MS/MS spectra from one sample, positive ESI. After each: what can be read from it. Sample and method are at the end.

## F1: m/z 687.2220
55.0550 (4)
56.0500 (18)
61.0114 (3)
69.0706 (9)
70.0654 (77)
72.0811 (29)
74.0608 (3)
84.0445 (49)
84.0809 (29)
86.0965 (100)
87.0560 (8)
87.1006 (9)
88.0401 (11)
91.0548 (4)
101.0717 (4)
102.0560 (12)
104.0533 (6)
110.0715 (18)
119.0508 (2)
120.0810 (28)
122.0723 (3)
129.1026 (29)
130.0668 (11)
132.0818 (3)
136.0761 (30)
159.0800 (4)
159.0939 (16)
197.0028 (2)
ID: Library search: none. Formula: undetermined. Low-mass fragments fit 120.0810 C8H10N+, 102.0560 C4H8NO2+, 88.0401 C3H6NO2+, 87.0560 C3H7N2O+, 86.0965 C5H12N+, 84.0809 C5H10N+, 84.0445 C4H6NO+, 72.0811 C4H10N+, 70.0654 C4H8N+, 69.0706 C5H9+, 56.0500 C3H6N+. Retention 4.3 min.

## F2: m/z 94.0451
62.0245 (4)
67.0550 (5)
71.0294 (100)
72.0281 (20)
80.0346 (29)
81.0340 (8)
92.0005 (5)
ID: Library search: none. Formula: undetermined. Retention 4.4 min.

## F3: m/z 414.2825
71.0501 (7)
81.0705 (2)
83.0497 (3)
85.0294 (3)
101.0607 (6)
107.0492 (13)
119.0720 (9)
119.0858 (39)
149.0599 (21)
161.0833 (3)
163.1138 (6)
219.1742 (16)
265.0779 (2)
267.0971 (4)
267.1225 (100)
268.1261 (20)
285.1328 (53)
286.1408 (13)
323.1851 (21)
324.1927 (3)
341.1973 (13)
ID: Best ion formula, uncertain: C22H40NO6+. Confidence 0.81. Retention 4.7 min.
Annotated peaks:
- 71.0501 C4H7O+
- 101.0607 C5H9O2+
- 107.0492 C7H7O+
- 119.0858 C9H11+
- 149.0599 C9H9O2+
- 219.1742 C15H23O+
- 285.1328 C14H21O6+
- 286.1408 C14H22O6+•
- 341.1973 C18H29O6+ (loss of C4H11N)

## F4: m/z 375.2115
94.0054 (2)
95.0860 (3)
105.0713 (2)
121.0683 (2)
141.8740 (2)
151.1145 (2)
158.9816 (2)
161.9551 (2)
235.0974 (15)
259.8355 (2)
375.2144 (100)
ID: Ion formula C20H32NaO5+; adduct and structure open. Likely class: Fatty Acyls. A better scan would help confirm this. Confidence 0.90. Retention 4.8 min.
Annotated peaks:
- 95.0860 C7H11+
- 235.0974 C13H15O4+
- 375.2144 precursor

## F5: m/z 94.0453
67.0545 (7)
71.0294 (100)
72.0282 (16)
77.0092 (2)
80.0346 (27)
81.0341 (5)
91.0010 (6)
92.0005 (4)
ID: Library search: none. Formula: undetermined. Retention 5.0 min.

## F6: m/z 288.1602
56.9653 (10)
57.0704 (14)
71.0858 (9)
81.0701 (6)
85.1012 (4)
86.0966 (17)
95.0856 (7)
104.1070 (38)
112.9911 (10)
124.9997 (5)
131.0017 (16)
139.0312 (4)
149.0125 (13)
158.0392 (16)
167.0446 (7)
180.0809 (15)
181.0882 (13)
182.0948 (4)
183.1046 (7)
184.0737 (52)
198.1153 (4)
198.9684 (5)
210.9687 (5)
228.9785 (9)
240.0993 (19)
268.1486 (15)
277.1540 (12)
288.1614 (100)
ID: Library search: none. Formula: undetermined. Low-mass fragments fit 104.1070 C5H14NO+, 95.0856 C7H11+, 86.0966 C5H12N+, 85.1012 C6H13+, 81.0701 C6H9+, 71.0858 C5H11+, 57.0704 C4H9+. Retention 5.2 min.

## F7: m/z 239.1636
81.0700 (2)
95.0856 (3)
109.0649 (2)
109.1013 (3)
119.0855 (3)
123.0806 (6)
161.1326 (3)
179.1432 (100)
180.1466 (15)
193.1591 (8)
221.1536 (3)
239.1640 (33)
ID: [M+H]+ of C14H22O3; a weak lead is 3,4-Dimethyl-5-pentyl-2-furanpropanoic acid, CCCCCc1oc(CCC(=O)O)c(C)c1C or something close to it. Confidence 0.56. Retention 5.2 min.
Chance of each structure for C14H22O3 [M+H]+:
- 3,4-Dimethyl-5-pentyl-2-furanpropanoic acid, CCCCCc1oc(CCC(=O)O)c(C)c1C: 0.43
- something else: 0.57
Annotated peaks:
- 123.0806 C8H11O+
- 179.1432 C12H19O+ (loss of C2H4O2)
- 193.1591 C13H21O+ (loss of CH2O2)
- 239.1640 precursor

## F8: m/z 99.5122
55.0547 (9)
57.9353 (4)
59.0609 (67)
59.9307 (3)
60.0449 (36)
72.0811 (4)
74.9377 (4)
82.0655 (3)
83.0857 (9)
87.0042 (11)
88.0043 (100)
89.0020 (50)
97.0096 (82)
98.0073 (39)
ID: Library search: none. Formula: undetermined. Retention 5.3 min.

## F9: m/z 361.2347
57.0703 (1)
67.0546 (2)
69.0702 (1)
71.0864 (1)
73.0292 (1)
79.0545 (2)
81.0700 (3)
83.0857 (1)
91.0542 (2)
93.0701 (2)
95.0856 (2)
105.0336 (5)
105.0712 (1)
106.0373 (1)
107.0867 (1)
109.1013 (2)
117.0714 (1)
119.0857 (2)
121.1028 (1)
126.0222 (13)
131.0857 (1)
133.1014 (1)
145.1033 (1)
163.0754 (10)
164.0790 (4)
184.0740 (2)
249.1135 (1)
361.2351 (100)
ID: Best ion formula, uncertain: C20H34NaO4+. Confidence 0.69. Retention 5.3 min.
Annotated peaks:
- 57.0703 C4H9+
- 67.0546 C5H7+
- 69.0702 C5H9+
- 71.0864 C5H11+
- 73.0292 C3H5O2+
- 79.0545 C6H7+
- 81.0700 C6H9+
- 83.0857 C6H11+
- 91.0542 C7H7+
- 93.0701 C7H9+
- 95.0856 C7H11+
- 105.0336 C7H5O+
- 107.0867 C8H11+
- 109.1013 C8H13+
- 119.0857 C9H11+
- 131.0857 C10H11+
- 133.1014 C10H13+
- 163.0754 C10H11O2+
- 184.0740 C9H12O4+•
- 361.2351 precursor

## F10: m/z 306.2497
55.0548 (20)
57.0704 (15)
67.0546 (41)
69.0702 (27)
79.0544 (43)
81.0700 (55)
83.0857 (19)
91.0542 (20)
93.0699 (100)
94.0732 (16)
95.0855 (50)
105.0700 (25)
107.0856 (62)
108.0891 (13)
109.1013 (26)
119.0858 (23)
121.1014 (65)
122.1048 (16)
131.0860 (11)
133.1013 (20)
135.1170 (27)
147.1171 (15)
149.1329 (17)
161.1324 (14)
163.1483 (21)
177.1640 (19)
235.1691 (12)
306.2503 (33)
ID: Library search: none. Formula: undetermined. Low-mass fragments fit 109.1013 C8H13+, 105.0700 C8H9+, 95.0855 C7H11+, 93.0699 C7H9+, 91.0542 C7H7+, 83.0857 C6H11+, 81.0700 C6H9+, 79.0544 C6H7+, 69.0702 C5H9+, 67.0546 C5H7+, 57.0704 C4H9+, 55.0548 C4H7+. Retention 5.4 min.

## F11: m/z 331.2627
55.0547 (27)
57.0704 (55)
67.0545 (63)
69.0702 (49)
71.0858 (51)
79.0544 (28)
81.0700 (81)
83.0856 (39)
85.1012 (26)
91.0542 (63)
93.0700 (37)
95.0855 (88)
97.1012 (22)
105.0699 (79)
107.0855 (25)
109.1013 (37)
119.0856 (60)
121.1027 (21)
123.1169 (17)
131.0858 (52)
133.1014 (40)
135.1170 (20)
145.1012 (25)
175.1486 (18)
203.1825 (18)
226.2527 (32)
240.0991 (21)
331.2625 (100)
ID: Tentatively the lipid FA 22:4;O (C22H36O3, [M+H-H2O]+). Confidence 0.79. Retention 5.5 min.
Annotated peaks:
- 55.0547 C4H7+
- 57.0704 C4H9+
- 67.0545 C5H7+
- 69.0702 C5H9+
- 71.0858 C5H11+
- 79.0544 C6H7+
- 81.0700 C6H9+
- 83.0856 C6H11+
- 85.1012 C6H13+
- 91.0542 C7H7+
- 93.0700 C7H9+
- 95.0855 C7H11+
- 97.1012 C7H13+
- 105.0699 C8H9+
- 107.0855 C8H11+
- 109.1013 C8H13+
- 119.0856 C9H11+
- 123.1169 C9H15+
- 131.0858 C10H11+
- 133.1014 C10H13+
- 135.1170 C10H15+
- 145.1012 C11H13+
- 175.1486 C13H19+
- 331.2625 precursor

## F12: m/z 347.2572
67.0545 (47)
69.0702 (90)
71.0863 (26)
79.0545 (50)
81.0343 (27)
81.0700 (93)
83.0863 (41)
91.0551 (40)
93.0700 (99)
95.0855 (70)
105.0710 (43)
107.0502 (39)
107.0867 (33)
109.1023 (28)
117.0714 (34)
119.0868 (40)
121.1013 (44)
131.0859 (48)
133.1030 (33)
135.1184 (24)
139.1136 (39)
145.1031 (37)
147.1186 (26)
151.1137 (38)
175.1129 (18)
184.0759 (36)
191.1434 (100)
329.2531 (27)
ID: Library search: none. Formula: undetermined. Low-mass fragments fit 131.0859 C10H11+, 121.1013 C9H13+, 109.1023 C8H13+, 107.0867 C8H11+, 107.0502 C7H7O+, 105.0710 C8H9+, 95.0855 C7H11+, 93.0700 C7H9+, 91.0551 C7H7+, 83.0863 C6H11+, 81.0700 C6H9+, 81.0343 C5H5O+, 79.0545 C6H7+, 71.0863 C5H11+, 69.0702 C5H9+, 67.0545 C5H7+. Retention 5.5 min.

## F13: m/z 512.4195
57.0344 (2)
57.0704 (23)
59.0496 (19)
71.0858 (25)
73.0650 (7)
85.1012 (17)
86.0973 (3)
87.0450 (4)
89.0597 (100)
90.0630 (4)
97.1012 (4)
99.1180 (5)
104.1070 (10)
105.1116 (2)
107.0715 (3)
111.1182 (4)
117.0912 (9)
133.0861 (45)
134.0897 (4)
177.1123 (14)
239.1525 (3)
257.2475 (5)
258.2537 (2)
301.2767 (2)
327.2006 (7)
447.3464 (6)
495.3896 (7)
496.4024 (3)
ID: [M+NH4]+ of C26H54O8; a weak lead is Dodecylheptaglycol, CCCCCCCCCCCCOCCOCCOCCOCCOCCOCCOCCO or something close to it. Confidence 0.52. Retention 5.5 min.
Chance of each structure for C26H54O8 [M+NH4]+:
- Dodecylheptaglycol, CCCCCCCCCCCCOCCOCCOCCOCCOCCOCCOCCO: 0.52
- something else: 0.48
Annotated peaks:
- 57.0704 C4H9+
- 59.0496 C3H7O+
- 71.0858 C5H11+
- 73.0650 C4H9O+
- 85.1012 C6H13+
- 89.0597 C4H9O2+
- 99.1180 C7H15+
- 117.0912 C6H13O2+
- 133.0861 C6H13O3+
- 177.1123 C8H17O4+
- 257.2475 C16H33O2+
- 327.2006 C14H31O8+
- 495.3896 C26H55O8+ (loss of NH3)

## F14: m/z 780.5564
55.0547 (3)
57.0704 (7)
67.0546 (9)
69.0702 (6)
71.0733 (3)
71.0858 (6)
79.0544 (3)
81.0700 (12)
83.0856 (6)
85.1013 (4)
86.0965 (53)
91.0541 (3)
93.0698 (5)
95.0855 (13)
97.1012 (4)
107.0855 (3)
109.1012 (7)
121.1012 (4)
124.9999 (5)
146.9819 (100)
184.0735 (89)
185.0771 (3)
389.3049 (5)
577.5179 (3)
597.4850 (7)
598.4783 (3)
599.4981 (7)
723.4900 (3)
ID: Best ion formula, uncertain: C44H79NO8P+. Confidence 0.69. Retention 5.6 min.
Annotated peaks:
- 57.0704 C4H9+
- 67.0546 C5H7+
- 69.0702 C5H9+
- 71.0858 C5H11+
- 81.0700 C6H9+
- 83.0856 C6H11+
- 85.1013 C6H13+
- 86.0965 C5H12N+
- 93.0698 C7H9+
- 95.0855 C7H11+
- 109.1012 C8H13+
- 121.1012 C9H13+
- 124.9999 C2H6O4P+
- 184.0735 C5H15NO4P+
- 389.3049 C25H41O3+

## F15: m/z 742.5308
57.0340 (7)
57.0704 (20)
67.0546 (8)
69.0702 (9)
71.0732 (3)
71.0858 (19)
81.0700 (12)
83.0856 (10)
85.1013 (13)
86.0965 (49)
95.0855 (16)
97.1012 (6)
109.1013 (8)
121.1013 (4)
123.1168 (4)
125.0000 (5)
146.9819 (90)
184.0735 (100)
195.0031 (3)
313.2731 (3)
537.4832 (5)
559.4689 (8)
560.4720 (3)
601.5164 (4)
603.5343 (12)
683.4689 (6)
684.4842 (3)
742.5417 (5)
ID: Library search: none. Formula: undetermined. Low-mass fragments fit 109.1013 C8H13+, 97.1012 C7H13+, 95.0855 C7H11+, 86.0965 C5H12N+, 85.1013 C6H13+, 83.0856 C6H11+, 81.0700 C6H9+, 71.0858 C5H11+, 69.0702 C5H9+, 67.0546 C5H7+, 57.0704 C4H9+, 57.0340 C3H5O+. Retention 5.6 min.

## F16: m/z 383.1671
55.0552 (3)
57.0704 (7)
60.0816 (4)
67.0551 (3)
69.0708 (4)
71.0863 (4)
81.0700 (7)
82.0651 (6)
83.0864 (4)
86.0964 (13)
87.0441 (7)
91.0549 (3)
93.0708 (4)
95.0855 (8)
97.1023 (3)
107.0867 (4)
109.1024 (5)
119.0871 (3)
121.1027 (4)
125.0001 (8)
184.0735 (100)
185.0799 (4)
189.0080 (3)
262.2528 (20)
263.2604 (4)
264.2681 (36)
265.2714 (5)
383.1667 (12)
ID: Likely iron adduct ion: FeC14H35N2O4S+. A better scan would help confirm this. Confidence 0.74. Retention 5.7 min.

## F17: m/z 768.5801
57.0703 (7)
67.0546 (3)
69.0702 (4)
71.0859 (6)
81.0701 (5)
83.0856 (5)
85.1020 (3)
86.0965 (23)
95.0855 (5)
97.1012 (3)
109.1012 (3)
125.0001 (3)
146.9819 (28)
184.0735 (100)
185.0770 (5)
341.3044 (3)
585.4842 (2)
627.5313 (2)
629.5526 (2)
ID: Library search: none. Formula: undetermined. Low-mass fragments fit 95.0855 C7H11+, 86.0965 C5H12N+, 71.0859 C5H11+, 57.0703 C4H9+. Retention 5.8 min.

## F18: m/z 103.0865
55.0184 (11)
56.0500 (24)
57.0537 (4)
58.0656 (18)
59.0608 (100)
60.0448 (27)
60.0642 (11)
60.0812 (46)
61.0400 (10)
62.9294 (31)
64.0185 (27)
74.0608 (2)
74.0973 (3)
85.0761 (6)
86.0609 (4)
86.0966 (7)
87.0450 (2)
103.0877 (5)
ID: Ion C4H11N2O+, likely [M+H]+ of C4H10N2O; structure open. Confidence 0.81. Retention 5.9 min.
Annotated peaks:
- 55.0184 C3H3O+ (loss of CH8N2)
- 56.0500 C3H6N+ (loss of CH5NO)
- 58.0656 C3H8N+ (loss of CH3NO)
- 59.0608 C2H7N2+ (loss of C2H4O)
- 60.0448 C2H6NO+ (loss of C2H5N)
- 60.0812 C3H10N+ (loss of HNCO)
- 85.0761 C4H9N2+ (loss of H2O)
- 86.0609 C4H8NO+ (loss of NH3)
- 103.0877 precursor

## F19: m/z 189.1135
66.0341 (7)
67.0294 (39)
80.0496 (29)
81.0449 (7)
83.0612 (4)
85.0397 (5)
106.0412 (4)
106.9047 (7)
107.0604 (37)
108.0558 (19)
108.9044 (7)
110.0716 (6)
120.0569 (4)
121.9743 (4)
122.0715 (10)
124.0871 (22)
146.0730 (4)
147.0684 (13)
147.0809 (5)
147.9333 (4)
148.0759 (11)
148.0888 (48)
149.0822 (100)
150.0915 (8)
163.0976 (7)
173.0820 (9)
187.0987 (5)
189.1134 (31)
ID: Best ion formula, uncertain: C10H13N4+. Confidence 0.69. Retention 5.9 min.
Annotated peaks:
- 66.0341 C4H4N+
- 67.0294 C3H3N2+
- 80.0496 C5H6N+
- 81.0449 C4H5N2+
- 107.0604 C6H7N2+ (loss of C4H6N2)
- 108.0558 C5H6N3+ (loss of C5H7N)
- 110.0716 C5H8N3+ (loss of C5H5N)
- 122.0715 C6H8N3+ (loss of C4H5N)
- 124.0871 C6H10N3+ (loss of C4H3N)
- 149.0822 C7H9N4+ (loss of C3H4)
- 163.0976 C8H11N4+ (loss of C2H2)
- 173.0820 C9H9N4+ (loss of CH4)
- 189.1134 precursor

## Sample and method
Sample origin: Mus musculus
Acquired on: Q-Exactive
Preparation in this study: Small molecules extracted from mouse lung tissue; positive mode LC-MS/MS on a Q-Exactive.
Genotype: LDLR knockout
Medium: high-fat diet
Treatment: air control
Method: positive mode LC-MS/MS, Q-Exactive
Time: 8 weeks
Material: lung tissue
Latitude and longitude as deposited: 32.84 N, 117.26 W
Setting: On counter
Study: Mouse Lung Tissue Extract
Keywords: Mouse, Lung
